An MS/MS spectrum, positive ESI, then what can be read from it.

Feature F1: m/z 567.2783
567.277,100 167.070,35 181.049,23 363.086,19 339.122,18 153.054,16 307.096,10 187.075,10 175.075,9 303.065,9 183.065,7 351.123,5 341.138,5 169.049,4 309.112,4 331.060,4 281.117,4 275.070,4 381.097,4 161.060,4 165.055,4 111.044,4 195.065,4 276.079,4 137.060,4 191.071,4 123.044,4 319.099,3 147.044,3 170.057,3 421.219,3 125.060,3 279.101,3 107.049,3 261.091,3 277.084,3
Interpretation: Ion C27H44NaO11+, likely [M+Na]+ of C27H44O11; structure open. This ion alone may not settle the call. (p = 0.86). RT 3.9 min.
Annotated peaks: 107.049 = C7H7O+; 111.044 = C6H7O2+; 123.044 = C7H7O2+; 125.060 = C7H9O2+; 137.060 = C8H9O2+; 147.044 = C9H7O2+; 153.054 = C8H9O3+; 161.060 = C10H9O2+; 165.055 = C9H9O3+; 167.070 = C9H11O3+; 169.049 = C8H9O4+; 175.075 = C11H11O2+; 181.049 = C9H9O4+; 183.065 = C9H11O4+; 187.075 = C12H11O2+; 191.071 = C11H11O3+; 195.065 = C10H11O4+; 261.091 = C18H13O2+; 275.070 = C18H11O3+; 279.101 = C18H15O3+; 281.117 = C18H17O3+; 307.096 = C19H15O4+; 309.112 = C19H17O4+; 319.099 = C11H20NaO9+; 421.219 = C21H34NaO7+; 567.277 = precursor

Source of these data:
Source: Stachytarpheta cayennensis
Mass spectrometer: Q Exactive
Preparation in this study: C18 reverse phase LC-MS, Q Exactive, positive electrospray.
Extract: methanol-water (4:1)
Material: plant
Latitude and longitude as deposited: 21.62 N, 158.01 W
Method: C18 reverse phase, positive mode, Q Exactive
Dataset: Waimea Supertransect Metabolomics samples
